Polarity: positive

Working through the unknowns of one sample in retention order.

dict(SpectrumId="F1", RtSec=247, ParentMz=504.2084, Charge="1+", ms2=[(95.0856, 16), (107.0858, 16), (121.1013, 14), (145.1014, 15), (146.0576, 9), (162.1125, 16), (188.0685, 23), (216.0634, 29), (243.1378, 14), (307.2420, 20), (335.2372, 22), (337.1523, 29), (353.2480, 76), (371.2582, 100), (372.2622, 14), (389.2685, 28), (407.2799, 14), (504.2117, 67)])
Best ion formula, uncertain: C26H31N3NaO6+. This ion alone may not settle the call.

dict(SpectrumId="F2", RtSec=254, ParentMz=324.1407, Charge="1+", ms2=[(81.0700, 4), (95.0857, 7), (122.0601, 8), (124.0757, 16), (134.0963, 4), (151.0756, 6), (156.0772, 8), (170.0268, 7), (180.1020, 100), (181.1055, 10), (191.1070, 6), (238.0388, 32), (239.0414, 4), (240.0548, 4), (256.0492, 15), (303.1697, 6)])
Best ion formula, uncertain: C14H23NNaO6+. The call may need more than this one scan.
Peak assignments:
81.0700: C6H9+
95.0857: C7H11+
122.0601: C7H8NO+
124.0757: C7H10NO+
134.0963: C9H12N+ loss of C5H11NaO6
151.0756: C9H11O2+ loss of C5H12NNaO4
180.1020: C10H14NO2+ loss of C4H9NaO4
191.1070: C12H15O2+ loss of C2H8NNaO4

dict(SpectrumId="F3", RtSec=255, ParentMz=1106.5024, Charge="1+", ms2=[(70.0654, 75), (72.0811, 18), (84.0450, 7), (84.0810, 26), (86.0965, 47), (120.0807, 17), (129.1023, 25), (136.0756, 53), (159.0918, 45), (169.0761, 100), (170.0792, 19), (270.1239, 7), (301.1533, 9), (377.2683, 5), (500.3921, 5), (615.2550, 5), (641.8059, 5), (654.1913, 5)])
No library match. No formula scored well. Low-mass fragments fit 159.0918 C10H11N2+, 129.1023 C6H13N2O+, 120.0807 C8H10N+, 86.0965 C5H12N+, 84.0810 C5H10N+, 84.0450 C4H6NO+, 72.0811 C4H10N+, 70.0654 C4H8N+. Often a marker: 159.0918 (tryptophan immonium), 120.0807 (phenylalanine immonium), 86.0965 (leucine or isoleucine immonium); isomers are possible.

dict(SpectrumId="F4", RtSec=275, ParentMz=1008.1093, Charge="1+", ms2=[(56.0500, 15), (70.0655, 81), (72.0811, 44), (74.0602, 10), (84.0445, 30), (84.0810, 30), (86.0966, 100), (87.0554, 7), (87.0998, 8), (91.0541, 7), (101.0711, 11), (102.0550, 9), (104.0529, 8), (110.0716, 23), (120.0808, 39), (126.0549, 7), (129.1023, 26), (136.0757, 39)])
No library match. No formula scored well. Low-mass fragments fit 136.0757 C8H10NO+, 129.1023 C6H13N2O+, 126.0549 C6H8NO2+, 120.0808 C8H10N+, 102.0550 C4H8NO2+, 101.0711 C4H9N2O+, 91.0541 C7H7+, 87.0554 C3H7N2O+, 86.0966 C5H12N+, 84.0810 C5H10N+, 84.0445 C4H6NO+, 74.0602 C3H8NO+, 72.0811 C4H10N+, 70.0655 C4H8N+, 56.0500 C3H6N+. Often a marker: 136.0757 (tyrosine immonium), 120.0808 (phenylalanine immonium), 86.0966 (leucine or isoleucine immonium); isomers are possible.

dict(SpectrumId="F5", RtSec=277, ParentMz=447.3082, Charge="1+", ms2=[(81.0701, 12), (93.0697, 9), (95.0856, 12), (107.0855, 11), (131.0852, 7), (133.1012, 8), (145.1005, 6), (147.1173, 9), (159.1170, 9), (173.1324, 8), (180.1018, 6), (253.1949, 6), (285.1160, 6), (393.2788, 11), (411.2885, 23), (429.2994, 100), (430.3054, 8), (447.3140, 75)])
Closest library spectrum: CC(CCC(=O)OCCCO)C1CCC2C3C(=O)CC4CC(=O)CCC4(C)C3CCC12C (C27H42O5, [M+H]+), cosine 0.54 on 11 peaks; too weak to name it. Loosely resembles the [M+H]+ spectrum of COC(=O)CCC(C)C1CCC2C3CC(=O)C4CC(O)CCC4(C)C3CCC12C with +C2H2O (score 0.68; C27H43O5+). Ranked ion formulas (unconfirmed): C27H43O5+ (77% of fragment height). Assuming C27H43O5+: main product ions: 429.2994 C27H41O4+, 411.2885 C27H39O3+, 393.2788 C27H37O2+, 253.1949 C19H25+, 173.1324 C13H17+, 159.1170 C12H15+, 147.1173 C11H15+, 145.1005 C11H13+, 133.1012 C10H13+, 131.0852 C10H11+, 107.0855 C8H11+, 95.0856 C7H11+, 93.0697 C7H9+, 81.0701 C6H9+. Precursor loses H2O to 429.2994, 2 H2O to 411.2885.

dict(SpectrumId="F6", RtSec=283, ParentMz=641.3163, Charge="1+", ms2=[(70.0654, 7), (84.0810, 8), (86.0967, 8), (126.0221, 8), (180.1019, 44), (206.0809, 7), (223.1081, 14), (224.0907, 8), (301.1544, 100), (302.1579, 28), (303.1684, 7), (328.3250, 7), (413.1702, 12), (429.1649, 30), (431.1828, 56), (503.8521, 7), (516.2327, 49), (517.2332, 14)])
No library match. No formula scored well. Low-mass fragments fit 86.0967 C5H12N+, 84.0810 C5H10N+, 70.0654 C4H8N+.

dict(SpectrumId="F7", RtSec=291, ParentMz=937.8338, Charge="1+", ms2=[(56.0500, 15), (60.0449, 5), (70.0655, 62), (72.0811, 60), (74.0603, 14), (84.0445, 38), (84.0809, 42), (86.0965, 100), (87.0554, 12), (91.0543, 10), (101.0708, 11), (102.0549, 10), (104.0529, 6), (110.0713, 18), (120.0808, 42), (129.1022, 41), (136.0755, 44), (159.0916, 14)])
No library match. No formula scored well. Low-mass fragments fit 159.0916 C10H11N2+, 120.0808 C8H10N+, 110.0713 C5H8N3+, 102.0549 C4H8NO2+, 101.0708 C4H9N2O+, 91.0543 C7H7+, 87.0554 C3H7N2O+, 86.0965 C5H12N+, 84.0809 C5H10N+, 84.0445 C4H6NO+, 74.0603 C3H8NO+, 72.0811 C4H10N+, 70.0655 C4H8N+, 60.0449 C2H6NO+, 56.0500 C3H6N+. Often a marker: 120.0808 (phenylalanine immonium), 110.0713 (histidine immonium), 86.0965 (leucine or isoleucine immonium); isomers are possible.

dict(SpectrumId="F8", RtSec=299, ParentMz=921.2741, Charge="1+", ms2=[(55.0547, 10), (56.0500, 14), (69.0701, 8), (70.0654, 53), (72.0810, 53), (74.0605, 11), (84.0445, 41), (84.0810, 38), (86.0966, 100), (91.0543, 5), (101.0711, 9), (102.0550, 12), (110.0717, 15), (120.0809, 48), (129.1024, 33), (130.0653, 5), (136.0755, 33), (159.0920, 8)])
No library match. No formula scored well. Low-mass fragments fit 159.0920 C10H11N2+, 129.1024 C6H13N2O+, 120.0809 C8H10N+, 102.0550 C4H8NO2+, 101.0711 C4H9N2O+, 86.0966 C5H12N+, 84.0810 C5H10N+, 84.0445 C4H6NO+, 74.0605 C3H8NO+, 72.0810 C4H10N+, 70.0654 C4H8N+, 69.0701 C5H9+, 56.0500 C3H6N+, 55.0547 C4H7+. Often a marker: 120.0809 (phenylalanine immonium), 86.0966 (leucine or isoleucine immonium), 84.0810 (lysine or pipecolate immonium); isomers are possible.
